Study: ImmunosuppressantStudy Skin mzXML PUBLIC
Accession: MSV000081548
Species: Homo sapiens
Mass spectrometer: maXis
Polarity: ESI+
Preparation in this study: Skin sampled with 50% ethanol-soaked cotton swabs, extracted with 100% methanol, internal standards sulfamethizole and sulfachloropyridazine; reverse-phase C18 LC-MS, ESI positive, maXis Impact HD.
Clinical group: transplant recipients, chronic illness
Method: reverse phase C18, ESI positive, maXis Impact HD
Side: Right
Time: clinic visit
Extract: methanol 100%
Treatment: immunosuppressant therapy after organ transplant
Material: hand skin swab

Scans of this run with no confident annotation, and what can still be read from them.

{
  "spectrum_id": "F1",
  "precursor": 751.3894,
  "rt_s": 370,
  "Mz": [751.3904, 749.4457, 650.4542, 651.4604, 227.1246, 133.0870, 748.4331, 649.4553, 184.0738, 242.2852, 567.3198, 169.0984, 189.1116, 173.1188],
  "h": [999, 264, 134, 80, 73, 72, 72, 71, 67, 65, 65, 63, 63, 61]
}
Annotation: No formula scored well. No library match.

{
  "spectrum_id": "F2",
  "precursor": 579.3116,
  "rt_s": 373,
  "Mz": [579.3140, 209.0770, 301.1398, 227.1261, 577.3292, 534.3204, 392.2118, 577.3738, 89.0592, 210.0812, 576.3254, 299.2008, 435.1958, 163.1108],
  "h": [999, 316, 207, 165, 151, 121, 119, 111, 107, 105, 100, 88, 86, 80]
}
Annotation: Low-mass fragments fit 89.0592 C4H9O2+. Commonly read as 89.0592 (polyethylene glycol unit), though other structures fit. No formula scored well. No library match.

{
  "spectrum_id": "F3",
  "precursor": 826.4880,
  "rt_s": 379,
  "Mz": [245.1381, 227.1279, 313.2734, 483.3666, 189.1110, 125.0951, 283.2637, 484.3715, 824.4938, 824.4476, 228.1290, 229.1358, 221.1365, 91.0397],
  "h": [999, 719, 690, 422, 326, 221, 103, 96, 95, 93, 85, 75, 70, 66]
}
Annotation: Low-mass fragments fit 91.0397 C3H7O3+. No formula scored well. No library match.

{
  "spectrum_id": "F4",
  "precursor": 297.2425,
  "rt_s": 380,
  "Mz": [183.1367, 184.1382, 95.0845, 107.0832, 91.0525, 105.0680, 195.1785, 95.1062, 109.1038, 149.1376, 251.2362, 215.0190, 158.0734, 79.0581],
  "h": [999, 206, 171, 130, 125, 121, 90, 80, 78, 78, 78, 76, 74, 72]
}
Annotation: Likely formula C18H32O3 ([M+H]+, ion C18H33O3+).

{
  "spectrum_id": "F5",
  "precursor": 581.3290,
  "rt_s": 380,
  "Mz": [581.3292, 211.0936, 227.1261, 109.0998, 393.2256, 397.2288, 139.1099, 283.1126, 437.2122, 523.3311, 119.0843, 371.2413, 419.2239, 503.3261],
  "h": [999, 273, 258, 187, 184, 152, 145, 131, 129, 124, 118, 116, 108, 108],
  "assignment": ["C29H50NaO10+ precursor", "C9H16NaO4+", "C10H20NaO4+", "", "", "", "C7H16NaO+", "C21H15O+", "C21H34NaO8+", "", "", "", "C18H36NaO9+", ""]
}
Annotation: Best ion formula, uncertain: C29H50NaO10+.

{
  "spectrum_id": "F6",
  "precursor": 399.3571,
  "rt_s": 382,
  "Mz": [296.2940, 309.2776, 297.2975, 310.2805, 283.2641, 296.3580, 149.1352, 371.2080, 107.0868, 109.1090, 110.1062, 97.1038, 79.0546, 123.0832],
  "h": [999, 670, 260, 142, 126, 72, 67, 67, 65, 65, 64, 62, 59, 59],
  "assignment": ["C19H38NO+", "C20H37O2+ (C3H10N2O lost)", "", "", "C18H35O2+", "", "", "", "", "", "", "", "C6H7+", ""]
}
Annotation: Likely formula C23H46N2O3 ([M+H]+, ion C23H47N2O3+).
Ranked candidates for C23H46N2O3 [M+H]+: pendecamaine, CCCCCCCCCCCCCCCC(=O)NCCC[N+](C)(C)CC(=O)[O-] 0.46; not listed 0.54

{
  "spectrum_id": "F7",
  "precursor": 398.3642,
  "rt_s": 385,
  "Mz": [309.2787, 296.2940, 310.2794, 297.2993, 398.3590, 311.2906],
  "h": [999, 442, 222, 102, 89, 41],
  "assignment": ["C20H37O2+ (C4H11NO lost)", "C19H38NO+", "", "", "C24H48NO3+ precursor", ""]
}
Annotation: Best ion formula, uncertain: C24H48NO3+. A better scan would help confirm this.

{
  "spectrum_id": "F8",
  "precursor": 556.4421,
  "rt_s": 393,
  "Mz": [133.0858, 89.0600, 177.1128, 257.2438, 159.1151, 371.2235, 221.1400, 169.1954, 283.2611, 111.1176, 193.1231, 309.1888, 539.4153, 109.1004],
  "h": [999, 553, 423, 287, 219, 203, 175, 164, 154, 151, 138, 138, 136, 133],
  "assignment": ["", "C4H9O2+", "", "", "", "", "C13H19NO2+•", "C12H25+", "", "C8H15+", "C12H17O2+", "", "C28H59O9+ (NH3 lost)", "C8H13+"]
}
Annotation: [M+NH4]+ of C28H58O9; a weak lead is Octaethylene glycol monododecyl ether, CCCCCCCCCCCCOCCOCCOCCOCCOCCOCCOCCOCCO or something close to it.
Ranked candidates for C28H58O9 [M+NH4]+: Octaethylene glycol monododecyl ether, CCCCCCCCCCCCOCCOCCOCCOCCOCCOCCOCCOCCO 0.69; not listed 0.31

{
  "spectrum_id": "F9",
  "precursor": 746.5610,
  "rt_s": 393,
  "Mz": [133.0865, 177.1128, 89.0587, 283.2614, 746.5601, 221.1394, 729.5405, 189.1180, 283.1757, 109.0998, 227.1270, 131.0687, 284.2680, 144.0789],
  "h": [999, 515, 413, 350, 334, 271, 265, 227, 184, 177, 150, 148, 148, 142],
  "assignment": ["", "", "C4H9O2+", "C18H35O2+", "C37H80NO13+ precursor", "C10H21O5+", "C37H77O13+ (NH3 lost)", "", "C12H27O7+", "", "C12H19O4+", "", "", ""]
}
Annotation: Likely formula C37H76O13 ([M+NH4]+, ion C37H80NO13+).
Ranked candidates for C37H76O13 [M+NH4]+: CCCCCCCCCCCCCOCCOCCOCCOCCOCCOCCOCCOCCOCCOCCOCCOCCO 0.22; CC(C)CCCCCCCCCCOCCOCCOCCOCCOCCOCCOCCOCCOCCOCCOCCOCCO 0.06; not listed 0.72

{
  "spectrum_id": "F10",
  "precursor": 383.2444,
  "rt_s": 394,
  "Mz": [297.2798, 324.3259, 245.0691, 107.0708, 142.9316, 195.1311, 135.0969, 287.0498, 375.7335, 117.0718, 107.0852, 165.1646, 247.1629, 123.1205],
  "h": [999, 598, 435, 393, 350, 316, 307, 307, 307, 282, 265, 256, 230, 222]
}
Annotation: Low-mass fragments fit 165.1646 C12H21+, 107.0852 C8H11+, 107.0708 C4H11O3+. No formula scored well. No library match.

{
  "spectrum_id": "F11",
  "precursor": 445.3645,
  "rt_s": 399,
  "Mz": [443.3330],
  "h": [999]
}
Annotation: Best ion formula, uncertain: C29H49O3+. A better scan would help confirm this. Some main peaks are unassigned, so the spectrum may be mixed.

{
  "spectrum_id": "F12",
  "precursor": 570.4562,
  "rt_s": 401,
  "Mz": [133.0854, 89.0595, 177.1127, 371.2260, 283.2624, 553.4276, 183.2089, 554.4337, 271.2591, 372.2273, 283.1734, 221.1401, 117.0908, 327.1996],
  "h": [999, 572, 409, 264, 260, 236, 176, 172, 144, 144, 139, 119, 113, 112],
  "assignment": ["", "C4H9O2+", "", "C16H35O9+", "C18H35O2+", "C29H61O9+ (NH3 lost)", "", "", "", "", "C12H27O7+", "C13H19NO2+•", "C6H13O2+", "C14H31O8+"]
}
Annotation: Best ion formula, uncertain: C29H64NO9+.
Ranked candidates for C29H60O9 [M+NH4]+: CCCCCCCCCCCCCOCCOCCOCCOCCOCCOCCOCCOCCO 0.20; not listed 0.80

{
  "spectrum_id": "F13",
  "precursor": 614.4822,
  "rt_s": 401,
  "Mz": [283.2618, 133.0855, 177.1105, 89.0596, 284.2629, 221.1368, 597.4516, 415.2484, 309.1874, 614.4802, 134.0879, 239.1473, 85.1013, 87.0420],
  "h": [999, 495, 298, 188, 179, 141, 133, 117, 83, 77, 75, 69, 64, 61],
  "assignment": ["C18H35O2+", "", "", "C4H9O2+", "", "", "", "", "", "C31H68NO10+ precursor", "", "", "C6H13+", ""]
}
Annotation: Likely formula C31H64O10 ([M+NH4]+, ion C31H68NO10+). A better scan would help confirm this.
Ranked candidates for C31H64O10 [M+NH4]+: CCCCCCCCCCCCCOCCOCCOCCOCCOCCOCCOCCOCCOCCO 0.39; CCCCCCCOCCOCCOCCOCCOCCOCCOCCOCCOCCOCCCCCC 0.03; not listed 0.58

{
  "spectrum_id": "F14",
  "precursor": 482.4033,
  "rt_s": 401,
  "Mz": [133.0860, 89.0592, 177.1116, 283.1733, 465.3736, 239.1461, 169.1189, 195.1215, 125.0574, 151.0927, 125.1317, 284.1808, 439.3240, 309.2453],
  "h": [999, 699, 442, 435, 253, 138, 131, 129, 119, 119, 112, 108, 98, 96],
  "assignment": ["", "", "", "", "", "", "", "C8H19O5+", "", "", "C9H17+", "", "", ""]
}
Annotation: Likely formula C25H52O7 ([M+NH4]+, ion C25H56NO7+). A better scan would help confirm this.
Ranked candidates for C25H52O7 [M+NH4]+: CCCCCCCCCCCCCOCCOCCOCCOCCOCCOCCO 0.28; CC(C)CCCCCCCCCCOCCOCCOCCOCCOCCOCCO 0.09; not listed 0.63

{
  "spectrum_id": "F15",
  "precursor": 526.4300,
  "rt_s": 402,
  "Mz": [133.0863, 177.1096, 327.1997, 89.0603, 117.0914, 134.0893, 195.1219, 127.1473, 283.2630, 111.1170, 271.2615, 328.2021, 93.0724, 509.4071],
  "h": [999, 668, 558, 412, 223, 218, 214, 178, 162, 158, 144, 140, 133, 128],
  "assignment": ["", "", "C14H31O8+", "", "C6H13O2+", "", "C8H19O5+", "C9H19+", "C18H35O2+", "C8H15+", "C17H35O2+", "", "", "C27H57O8+ (NH3 lost)"]
}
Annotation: Best ion formula, uncertain: C27H60NO8+. A better scan would help confirm this.
Ranked candidates for C27H56O8 [M+NH4]+: CCCCCCCCCCCCCOCCOCCOCCOCCOCCOCCOCCO 0.10; not listed 0.90

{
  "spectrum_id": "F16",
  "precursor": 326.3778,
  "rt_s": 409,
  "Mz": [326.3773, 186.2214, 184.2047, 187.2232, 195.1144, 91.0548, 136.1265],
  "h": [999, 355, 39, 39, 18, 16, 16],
  "assignment": ["C22H48N+ precursor", "C12H28N+", "", "", "", "", ""]
}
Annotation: Likely formula C22H48N ([M]+, ion C22H48N+). A better scan would help confirm this.
Ranked candidates for C22H48N [M]+: Didecyl-dimethylammonium, CCCCCCCCCC[N+](C)(C)CCCCCCCCCC 0.30; not listed 0.70

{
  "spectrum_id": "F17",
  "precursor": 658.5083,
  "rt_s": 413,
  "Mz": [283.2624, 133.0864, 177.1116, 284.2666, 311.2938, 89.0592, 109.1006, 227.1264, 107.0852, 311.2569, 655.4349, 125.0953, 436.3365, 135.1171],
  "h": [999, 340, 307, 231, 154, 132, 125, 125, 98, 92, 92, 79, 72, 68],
  "assignment": ["C18H35O2+", "", "", "", "C20H39O2+", "C4H9O2+", "C8H13+", "C12H19O4+", "C8H11+", "C19H35O3+", "", "C8H13O+", "", "C10H15+"]
}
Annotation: Likely formula C33H68O11 ([M+NH4]+, ion C33H72NO11+). A better scan would help confirm this.
Ranked candidates for C33H68O11 [M+NH4]+: C13-Alcohol-10-ethoxylate, CCCCCCCCCCCCCOCCOCCOCCOCCOCCOCCOCCOCCOCCOCCO 0.39; CC(C)CCCCCCCCCCOCCOCCOCCOCCOCCOCCOCCOCCOCCOCCO 0.05; not listed 0.56

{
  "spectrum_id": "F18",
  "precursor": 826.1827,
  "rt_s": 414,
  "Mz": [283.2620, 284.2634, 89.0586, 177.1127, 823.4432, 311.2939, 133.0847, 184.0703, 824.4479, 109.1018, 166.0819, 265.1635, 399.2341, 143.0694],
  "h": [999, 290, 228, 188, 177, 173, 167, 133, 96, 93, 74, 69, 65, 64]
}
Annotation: Low-mass fragments fit 109.1018 C8H13+. No formula scored well. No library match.

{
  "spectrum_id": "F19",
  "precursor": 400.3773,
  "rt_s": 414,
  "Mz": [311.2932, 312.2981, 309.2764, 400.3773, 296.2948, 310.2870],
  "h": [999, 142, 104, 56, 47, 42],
  "assignment": ["C20H39O2+ (C4H11NO lost)", "", "", "C24H50NO3+ precursor", "C19H38NO+", ""]
}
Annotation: [M]+ of C24H50NO3; a weak lead is 2-hydroxyethyl-dimethyl-(2-octadecanoyloxyethyl)azanium, CCCCCCCCCCCCCCCCCC(=O)OCC[N+](C)(C)CCO or something close to it.
Ranked candidates for C24H50NO3 [M]+: 2-hydroxyethyl-dimethyl-(2-octadecanoyloxyethyl)azanium, CCCCCCCCCCCCCCCCCC(=O)OCC[N+](C)(C)CCO 0.56; not listed 0.44

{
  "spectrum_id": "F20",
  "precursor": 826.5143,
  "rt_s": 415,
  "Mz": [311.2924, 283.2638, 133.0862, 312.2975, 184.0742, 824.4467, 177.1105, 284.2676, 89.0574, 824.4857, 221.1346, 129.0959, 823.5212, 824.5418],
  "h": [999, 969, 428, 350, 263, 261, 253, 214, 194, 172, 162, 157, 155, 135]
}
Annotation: No formula scored well. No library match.

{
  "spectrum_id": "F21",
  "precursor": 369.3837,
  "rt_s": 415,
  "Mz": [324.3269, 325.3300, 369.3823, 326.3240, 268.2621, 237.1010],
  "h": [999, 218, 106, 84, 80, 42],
  "assignment": ["C21H42NO+ (C2H7N lost)", "", "C23H49N2O+ precursor", "", "C17H34NO+", ""]
}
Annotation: Composition C23H49N2O+; not identified further. A better scan would help confirm this.
Ranked candidates for C23H48N2O [M+H]+: Stearamidopropyl dimethylamine, CCCCCCCCCCCCCCCCCC(=O)NCCCN(C)C 0.19; N-[3-(dimethylamino)propyl]-16-methylheptadecanamide, CC(C)CCCCCCCCCCCCCCC(=O)NCCCN(C)C 0.10; not listed 0.71

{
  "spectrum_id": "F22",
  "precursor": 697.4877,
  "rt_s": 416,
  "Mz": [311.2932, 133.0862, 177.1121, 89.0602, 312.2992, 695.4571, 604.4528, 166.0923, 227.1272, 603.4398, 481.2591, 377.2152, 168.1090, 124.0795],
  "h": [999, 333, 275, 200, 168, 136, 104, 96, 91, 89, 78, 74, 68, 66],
  "assignment": ["C20H39O2+", "", "", "", "", "", "", "", "C12H19O4+", "", "", "C18H33O8+", "", ""]
}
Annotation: Best ion formula, uncertain: C39H69O10+.
Ranked candidates for C39H68O10 [M+H]+: CCCCCCCCCCCCCCCCCC(=O)OCCOCCOCCOCCOCCOCCOCCOc1ccc(C=O)cc1 0.14; CCCCCCCCCCCCCCCCCC(=O)OCCOCCOCCOCCOCCOCCOCCOC(=O)c1ccccc1 0.07; not listed 0.79

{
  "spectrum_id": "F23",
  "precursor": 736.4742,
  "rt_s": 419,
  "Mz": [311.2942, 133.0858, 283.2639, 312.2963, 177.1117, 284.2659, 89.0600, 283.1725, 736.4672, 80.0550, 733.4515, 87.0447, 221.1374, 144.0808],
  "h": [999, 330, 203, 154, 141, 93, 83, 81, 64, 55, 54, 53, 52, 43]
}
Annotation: Low-mass fragments fit 89.0600 C4H9O2+, 87.0447 C4H7O2+. No formula scored well. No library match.

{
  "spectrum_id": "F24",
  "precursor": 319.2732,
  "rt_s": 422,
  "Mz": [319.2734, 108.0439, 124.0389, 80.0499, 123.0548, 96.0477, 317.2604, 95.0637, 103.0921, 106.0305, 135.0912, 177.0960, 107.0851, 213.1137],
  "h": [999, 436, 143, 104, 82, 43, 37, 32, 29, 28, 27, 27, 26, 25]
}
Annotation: Low-mass fragments fit 135.0912 C8H11N2+, 107.0851 C8H11+, 80.0499 C5H6N+. No formula scored well. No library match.

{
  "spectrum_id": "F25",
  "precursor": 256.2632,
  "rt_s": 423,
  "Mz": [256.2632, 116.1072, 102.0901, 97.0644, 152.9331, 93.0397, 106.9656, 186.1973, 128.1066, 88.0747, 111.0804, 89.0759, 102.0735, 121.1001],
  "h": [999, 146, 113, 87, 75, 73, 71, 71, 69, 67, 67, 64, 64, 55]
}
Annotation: Likely formula C16H33NO ([M+H]+, ion C16H34NO+).

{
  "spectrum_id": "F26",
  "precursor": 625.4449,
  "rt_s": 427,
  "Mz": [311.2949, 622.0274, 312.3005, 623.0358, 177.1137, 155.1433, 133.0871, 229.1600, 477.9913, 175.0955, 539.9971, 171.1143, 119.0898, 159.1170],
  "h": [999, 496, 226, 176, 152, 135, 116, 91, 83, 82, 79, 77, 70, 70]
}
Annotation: Low-mass fragments fit 159.1170 C12H15+. No formula scored well. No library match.

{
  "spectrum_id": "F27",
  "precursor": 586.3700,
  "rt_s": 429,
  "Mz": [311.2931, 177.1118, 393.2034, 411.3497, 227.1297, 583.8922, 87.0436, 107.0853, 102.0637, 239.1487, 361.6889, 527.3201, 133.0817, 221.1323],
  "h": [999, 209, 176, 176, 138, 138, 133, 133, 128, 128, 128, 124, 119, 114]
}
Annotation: Low-mass fragments fit 107.0853 C8H11+, 87.0436 C4H7O2+. No formula scored well. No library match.

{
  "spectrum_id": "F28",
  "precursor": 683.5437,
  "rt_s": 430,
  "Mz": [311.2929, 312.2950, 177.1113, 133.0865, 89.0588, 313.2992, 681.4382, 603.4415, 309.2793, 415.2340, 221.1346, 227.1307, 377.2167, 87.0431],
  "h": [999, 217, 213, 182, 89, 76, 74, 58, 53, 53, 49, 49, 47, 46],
  "assignment": ["C20H39O2+", "", "", "", "", "", "", "", "C20H37O2+", "", "", "", "", "C4H7O2+"]
}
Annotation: Best ion formula, uncertain: C38H76NaO8+. A better scan would help confirm this.

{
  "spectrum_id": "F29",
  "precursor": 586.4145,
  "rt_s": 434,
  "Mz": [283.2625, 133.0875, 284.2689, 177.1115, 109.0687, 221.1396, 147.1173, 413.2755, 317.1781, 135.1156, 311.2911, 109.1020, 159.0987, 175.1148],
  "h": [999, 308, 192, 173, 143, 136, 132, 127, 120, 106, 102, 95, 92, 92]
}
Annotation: Low-mass fragments fit 147.1173 C11H15+, 109.1020 C8H13+. No formula scored well. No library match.
